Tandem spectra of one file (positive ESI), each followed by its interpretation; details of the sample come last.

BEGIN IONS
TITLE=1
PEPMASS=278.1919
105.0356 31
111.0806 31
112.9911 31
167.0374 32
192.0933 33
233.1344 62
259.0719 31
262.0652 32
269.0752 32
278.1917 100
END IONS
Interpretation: Ion formula probably C20H24N+. Some main peaks are unassigned, so the spectrum may be mixed. It comes off at 1.6 min.

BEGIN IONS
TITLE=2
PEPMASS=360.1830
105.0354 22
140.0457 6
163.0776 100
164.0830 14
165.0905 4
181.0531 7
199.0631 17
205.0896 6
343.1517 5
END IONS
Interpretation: Ion formula probably C20H26NO5+. (p = 0.54). It comes off at 1.5 min.
Fragment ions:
- 205.0896 C12H13O3+
- 199.0631 C9H11O5+
- 163.0776 C10H11O2+
- 105.0354 C7H5O+

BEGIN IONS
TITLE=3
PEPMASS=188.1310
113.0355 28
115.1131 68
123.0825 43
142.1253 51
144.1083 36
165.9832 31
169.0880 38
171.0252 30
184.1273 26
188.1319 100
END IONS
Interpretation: Ion formula probably C9H18NO3+. Some main peaks are unassigned, so the spectrum may be mixed. It comes off at 1.7 min.

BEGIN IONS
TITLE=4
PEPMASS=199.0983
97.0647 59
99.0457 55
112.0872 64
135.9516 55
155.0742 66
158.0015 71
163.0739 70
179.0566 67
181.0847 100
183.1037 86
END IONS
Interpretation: Ion formula probably C10H15O4+. This scan alone may not settle the call. Some main peaks are unassigned, so the spectrum may be mixed. It comes off at 1.7 min.

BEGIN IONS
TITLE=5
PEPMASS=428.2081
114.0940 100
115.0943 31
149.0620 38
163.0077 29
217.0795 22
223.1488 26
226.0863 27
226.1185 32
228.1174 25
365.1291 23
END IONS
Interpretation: By mass alone: 114.0940 C6H12NO+. No confident formula. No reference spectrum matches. It comes off at 1.7 min.

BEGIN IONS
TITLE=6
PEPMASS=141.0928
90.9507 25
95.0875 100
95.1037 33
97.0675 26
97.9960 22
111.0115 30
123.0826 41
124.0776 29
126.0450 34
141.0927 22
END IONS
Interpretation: Ion formula probably C8H13O2+. It comes off at 1.6 min.

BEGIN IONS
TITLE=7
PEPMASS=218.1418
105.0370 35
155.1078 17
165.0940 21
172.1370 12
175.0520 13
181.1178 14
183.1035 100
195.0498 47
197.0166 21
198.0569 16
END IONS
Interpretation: Ion formula probably C10H20NO4+. Some main peaks are unassigned, so the spectrum may be mixed. It comes off at 1.7 min.

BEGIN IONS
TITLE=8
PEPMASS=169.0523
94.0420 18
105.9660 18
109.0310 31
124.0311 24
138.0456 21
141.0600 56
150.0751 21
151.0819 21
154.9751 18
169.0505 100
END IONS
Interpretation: Ion formula probably C8H9O4+. This scan alone may not settle the call. Some main peaks are unassigned, so the spectrum may be mixed. It comes off at 1.5 min.

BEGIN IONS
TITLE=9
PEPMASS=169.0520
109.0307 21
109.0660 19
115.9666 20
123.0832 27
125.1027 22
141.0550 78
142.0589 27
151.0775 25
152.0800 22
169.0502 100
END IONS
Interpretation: Ion formula probably C8H9O4+. This scan alone may not settle the call. It comes off at 1.6 min.

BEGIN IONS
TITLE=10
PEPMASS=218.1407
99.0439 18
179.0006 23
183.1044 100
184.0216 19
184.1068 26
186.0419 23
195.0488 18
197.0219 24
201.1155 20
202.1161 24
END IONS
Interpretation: Ion formula probably C10H20NO4+. Some main peaks are unassigned, so the spectrum may be mixed. It comes off at 1.8 min.

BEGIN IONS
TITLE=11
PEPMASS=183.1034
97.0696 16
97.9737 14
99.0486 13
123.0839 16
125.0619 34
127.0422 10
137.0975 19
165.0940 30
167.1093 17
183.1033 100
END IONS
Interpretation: Composition C10H15O3+; not identified further. It comes off at 1.5 min.

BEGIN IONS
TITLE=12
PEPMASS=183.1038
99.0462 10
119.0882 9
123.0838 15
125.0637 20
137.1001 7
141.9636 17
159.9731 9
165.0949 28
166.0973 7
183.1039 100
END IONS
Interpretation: Composition C10H15O3+; not identified further. This scan alone may not settle the call. It comes off at 1.8 min.

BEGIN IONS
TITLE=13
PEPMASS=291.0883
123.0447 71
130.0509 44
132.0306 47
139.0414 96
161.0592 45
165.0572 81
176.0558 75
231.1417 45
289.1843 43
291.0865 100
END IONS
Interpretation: Ion formula probably C15H15O6+. This scan alone may not settle the call. Some main peaks are unassigned, so the spectrum may be mixed. It comes off at 1.6 min.

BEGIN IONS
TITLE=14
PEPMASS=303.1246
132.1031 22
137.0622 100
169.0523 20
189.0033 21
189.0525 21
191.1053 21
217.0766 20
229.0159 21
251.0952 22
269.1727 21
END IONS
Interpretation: Ion formula probably C17H19O5+. This scan alone may not settle the call. Some main peaks are unassigned, so the spectrum may be mixed. It comes off at 1.7 min.

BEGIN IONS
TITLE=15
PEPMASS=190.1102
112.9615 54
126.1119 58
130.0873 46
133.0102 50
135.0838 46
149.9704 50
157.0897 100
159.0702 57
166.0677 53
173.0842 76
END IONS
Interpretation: Ion formula probably C8H16NO4+. This scan alone may not settle the call. Some main peaks are unassigned, so the spectrum may be mixed. It comes off at 1.6 min.

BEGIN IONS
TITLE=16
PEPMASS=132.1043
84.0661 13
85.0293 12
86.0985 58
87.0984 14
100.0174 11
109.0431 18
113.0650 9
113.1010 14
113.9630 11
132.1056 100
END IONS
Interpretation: Losses from the precursor: CH2O2 to 86.0985. By mass alone: 86.0985 C5H12N+. Commonly read as 86.0985 (leucine or isoleucine immonium), though other structures fit. No confident formula. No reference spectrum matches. It comes off at 1.5 min.

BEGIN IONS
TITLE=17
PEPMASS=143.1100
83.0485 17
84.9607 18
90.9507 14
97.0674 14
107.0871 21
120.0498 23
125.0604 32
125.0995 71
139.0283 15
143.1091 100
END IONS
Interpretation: Losses from the precursor: H2O to 125.0995, C2H6O to 97.0674. By mass alone: 97.0674 C6H9O+. No confident formula. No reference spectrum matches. It comes off at 1.5 min.

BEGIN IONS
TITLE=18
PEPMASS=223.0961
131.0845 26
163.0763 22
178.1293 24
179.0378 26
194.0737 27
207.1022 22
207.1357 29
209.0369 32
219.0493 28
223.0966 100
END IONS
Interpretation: Ion formula probably C12H15O4+. This scan alone may not settle the call. Some main peaks are unassigned, so the spectrum may be mixed. It comes off at 1.4 min.

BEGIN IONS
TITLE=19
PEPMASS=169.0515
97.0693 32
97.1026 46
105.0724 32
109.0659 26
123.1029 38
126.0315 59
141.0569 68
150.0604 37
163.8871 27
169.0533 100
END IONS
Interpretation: Losses from the precursor: CO to 141.0569. No confident formula. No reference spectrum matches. It comes off at 1.6 min.

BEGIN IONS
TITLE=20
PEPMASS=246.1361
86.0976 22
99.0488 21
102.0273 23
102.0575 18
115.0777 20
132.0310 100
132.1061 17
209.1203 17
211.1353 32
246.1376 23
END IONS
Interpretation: Ion formula probably C11H20NO5+. This scan alone may not settle the call. It comes off at 1.8 min.

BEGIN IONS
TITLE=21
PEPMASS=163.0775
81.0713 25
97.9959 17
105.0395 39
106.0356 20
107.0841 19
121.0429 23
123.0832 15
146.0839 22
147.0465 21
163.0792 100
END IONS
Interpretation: By mass alone: 123.0832 C8H11O+, 81.0713 C6H9+. No confident formula. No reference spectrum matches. It comes off at 1.5 min.

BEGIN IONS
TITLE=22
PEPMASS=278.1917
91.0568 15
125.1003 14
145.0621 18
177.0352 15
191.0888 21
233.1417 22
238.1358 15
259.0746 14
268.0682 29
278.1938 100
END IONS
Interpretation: Ion formula probably C20H24N+. This scan alone may not settle the call. Some main peaks are unassigned, so the spectrum may be mixed. It comes off at 1.6 min.

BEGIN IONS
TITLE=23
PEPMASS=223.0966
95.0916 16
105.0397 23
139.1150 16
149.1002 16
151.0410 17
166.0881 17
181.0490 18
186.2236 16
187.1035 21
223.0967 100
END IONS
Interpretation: Ion formula probably C12H15O4+. This scan alone may not settle the call. Some main peaks are unassigned, so the spectrum may be mixed. It comes off at 1.5 min.

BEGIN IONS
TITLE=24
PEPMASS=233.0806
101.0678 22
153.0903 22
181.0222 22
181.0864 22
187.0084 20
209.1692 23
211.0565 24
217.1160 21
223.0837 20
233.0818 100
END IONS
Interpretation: Ion formula probably C11H14NaO4+. This ion alone may not settle the call. Some main peaks are unassigned, so the spectrum may be mixed. It comes off at 1.5 min.

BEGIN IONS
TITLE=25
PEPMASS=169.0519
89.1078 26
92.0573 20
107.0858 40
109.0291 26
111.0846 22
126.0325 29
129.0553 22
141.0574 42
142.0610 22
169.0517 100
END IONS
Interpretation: Ion formula probably C8H9O4+. This scan alone may not settle the call. It comes off at 1.7 min.

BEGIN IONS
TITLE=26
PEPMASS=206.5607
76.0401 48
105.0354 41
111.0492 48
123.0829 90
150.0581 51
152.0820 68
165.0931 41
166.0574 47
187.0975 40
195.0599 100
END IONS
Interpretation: No confident formula. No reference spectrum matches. It comes off at 1.7 min.

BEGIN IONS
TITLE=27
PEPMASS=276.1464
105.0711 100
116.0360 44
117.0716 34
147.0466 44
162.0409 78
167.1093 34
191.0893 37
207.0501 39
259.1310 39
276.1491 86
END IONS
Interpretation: By mass alone: 117.0716 C9H9+, 105.0711 C8H9+. No confident formula. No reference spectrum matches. It comes off at 1.7 min.

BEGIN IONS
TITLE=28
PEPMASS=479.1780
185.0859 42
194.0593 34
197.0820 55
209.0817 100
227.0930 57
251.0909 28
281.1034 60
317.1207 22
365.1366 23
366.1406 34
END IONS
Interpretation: [M+H]+ of C20H30O13; a weak lead is Kelampayoside A, COc1cc(OC2OC(COC3OCC(O)(CO)C3O)C(O)C(O)C2O)cc(OC)c1OC or something close to it. This scan alone may not settle the call. (p = 0.54). It comes off at 1.7 min.
Fragment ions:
- 281.1034 C14H17O6+
- 251.0909 C13H15O5+
- 227.0930 C11H15O5+
- 209.0817 C11H13O4+
- 197.0820 C10H13O4+
Chance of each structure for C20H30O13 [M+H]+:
- 9% Kelampayoside A, COc1cc(OC2OC(COC3OCC(O)(CO)C3O)C(O)C(O)C2O)cc(OC)c1OC
- 4% COc1cc(OC2OC(COC3OCC(O)C(O)C3O)C(O)C(O)C2O)cc(OC)c1OC
- 87% other

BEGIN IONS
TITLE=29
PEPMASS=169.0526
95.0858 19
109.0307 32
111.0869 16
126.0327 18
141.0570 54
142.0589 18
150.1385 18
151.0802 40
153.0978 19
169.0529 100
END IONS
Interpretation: Composition C8H9O4+; not identified further. This scan alone may not settle the call. It comes off at 1.7 min.

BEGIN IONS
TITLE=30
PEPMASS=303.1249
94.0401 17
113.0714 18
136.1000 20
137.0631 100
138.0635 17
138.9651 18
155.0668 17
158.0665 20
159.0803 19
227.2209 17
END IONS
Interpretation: Ion formula probably C17H19O5+. This scan alone may not settle the call. Some main peaks are unassigned, so the spectrum may be mixed. It comes off at 1.7 min.

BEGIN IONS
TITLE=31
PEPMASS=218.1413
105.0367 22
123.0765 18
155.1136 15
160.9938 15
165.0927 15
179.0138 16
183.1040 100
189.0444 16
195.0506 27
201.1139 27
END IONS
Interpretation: Ion formula probably C10H20NO4+. Some main peaks are unassigned, so the spectrum may be mixed. It comes off at 1.6 min.

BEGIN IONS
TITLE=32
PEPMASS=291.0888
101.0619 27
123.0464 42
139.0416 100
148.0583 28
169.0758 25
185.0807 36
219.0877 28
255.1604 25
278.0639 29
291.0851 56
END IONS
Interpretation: By mass alone: 101.0619 C5H9O2+. No confident formula. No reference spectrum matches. It comes off at 1.6 min.

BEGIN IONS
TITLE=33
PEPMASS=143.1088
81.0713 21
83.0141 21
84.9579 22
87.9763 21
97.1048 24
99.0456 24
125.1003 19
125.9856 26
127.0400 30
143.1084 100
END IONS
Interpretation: Ion formula probably C8H15O2+. It comes off at 1.6 min.

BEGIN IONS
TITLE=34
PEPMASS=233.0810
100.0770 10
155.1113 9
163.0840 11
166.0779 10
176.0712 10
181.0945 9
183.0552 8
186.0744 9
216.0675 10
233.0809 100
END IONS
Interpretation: Ion formula probably C11H14NaO4+. It comes off at 1.5 min.

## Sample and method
Source: Homo sapiens
Instrument: maXis
Preparation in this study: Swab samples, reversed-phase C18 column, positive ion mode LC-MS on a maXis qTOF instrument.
Material: skin swab, head
Method: C18 column, positive mode, maXis
Data set: Surferbiome Morocco
Keywords: surferbiome, americangut
